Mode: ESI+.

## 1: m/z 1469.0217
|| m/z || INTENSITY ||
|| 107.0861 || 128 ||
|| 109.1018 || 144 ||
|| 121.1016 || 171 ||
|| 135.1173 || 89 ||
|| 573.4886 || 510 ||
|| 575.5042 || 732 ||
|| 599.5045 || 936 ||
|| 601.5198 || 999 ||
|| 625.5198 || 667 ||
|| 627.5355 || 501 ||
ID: Best ion formula, uncertain: C81H148NO17P2+. Some main peaks are unassigned, so the spectrum may be mixed. Elutes at 568 s. Energy setting: 40.

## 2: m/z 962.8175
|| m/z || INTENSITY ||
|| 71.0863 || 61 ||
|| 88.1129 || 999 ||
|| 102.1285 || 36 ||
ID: Best ion formula, uncertain: C62H108NO6+. Elutes at 568 s. Energy setting: 40.

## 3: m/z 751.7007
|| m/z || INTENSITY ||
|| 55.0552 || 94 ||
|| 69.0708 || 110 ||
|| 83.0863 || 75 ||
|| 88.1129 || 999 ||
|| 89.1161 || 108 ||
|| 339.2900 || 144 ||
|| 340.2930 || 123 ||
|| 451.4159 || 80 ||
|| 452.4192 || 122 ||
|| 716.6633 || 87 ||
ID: The ion is C47H92NO5+. Class: Glycerolipids. The selected precursor is its M+1 isotope peak. Elutes at 568 s. Energy setting: 40.

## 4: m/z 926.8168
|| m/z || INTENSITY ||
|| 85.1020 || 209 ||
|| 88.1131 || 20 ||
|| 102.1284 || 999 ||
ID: Best ion formula, uncertain: C59H108NO6+. Class: Glycerolipids. Elutes at 569 s. Energy setting: 40.

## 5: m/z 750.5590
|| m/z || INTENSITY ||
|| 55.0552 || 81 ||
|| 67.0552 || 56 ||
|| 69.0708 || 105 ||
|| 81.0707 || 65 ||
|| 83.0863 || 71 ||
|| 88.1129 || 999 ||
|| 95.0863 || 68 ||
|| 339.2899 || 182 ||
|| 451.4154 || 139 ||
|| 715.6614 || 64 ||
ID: Fragments with one fitting formula: 95.0863 C7H11+, 88.1129 C5H14N+, 83.0863 C6H11+, 81.0707 C6H9+, 69.0708 C5H9+. The spectrum may be mixed. Elutes at 569 s. Energy setting: 40.

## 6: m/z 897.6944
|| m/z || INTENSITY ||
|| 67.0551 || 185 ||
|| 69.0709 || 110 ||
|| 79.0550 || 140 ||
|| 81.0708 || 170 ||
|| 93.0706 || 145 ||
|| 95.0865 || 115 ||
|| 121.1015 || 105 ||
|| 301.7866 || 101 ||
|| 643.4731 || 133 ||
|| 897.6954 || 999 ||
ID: Ion C57H94NaO6+, likely [M+Na]+ of C57H94O6; structure open. Elutes at 569 s. Energy setting: 40.

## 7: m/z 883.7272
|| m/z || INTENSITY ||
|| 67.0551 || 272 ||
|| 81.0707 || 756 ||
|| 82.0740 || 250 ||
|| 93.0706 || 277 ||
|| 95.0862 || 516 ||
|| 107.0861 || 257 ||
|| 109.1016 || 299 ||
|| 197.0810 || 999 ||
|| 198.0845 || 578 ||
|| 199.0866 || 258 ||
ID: Fragments with one fitting formula: 109.1016 C8H13+, 95.0862 C7H11+, 93.0706 C7H9+, 81.0707 C6H9+, 67.0551 C5H7+. Elutes at 570 s. Energy setting: 40.

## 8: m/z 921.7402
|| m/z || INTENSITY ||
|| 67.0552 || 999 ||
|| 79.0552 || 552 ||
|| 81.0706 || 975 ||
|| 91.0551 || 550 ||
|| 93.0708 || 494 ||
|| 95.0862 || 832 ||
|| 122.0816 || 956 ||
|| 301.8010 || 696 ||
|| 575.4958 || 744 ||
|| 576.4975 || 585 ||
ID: Fragments with one fitting formula: 122.0816 C4H12NO3+, 95.0862 C7H11+, 81.0706 C6H9+, 79.0552 C6H7+, 67.0552 C5H7+. Elutes at 570 s. Energy setting: 40.

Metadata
Organism or sample type: Homo sapiens
Mass spectrometer: Thermo Q Exactive HF hybrid Orbitrap
Run details: treatment: mock infection (DMEM only); time: 4 days; material: A549 cells; strain: A549
Study: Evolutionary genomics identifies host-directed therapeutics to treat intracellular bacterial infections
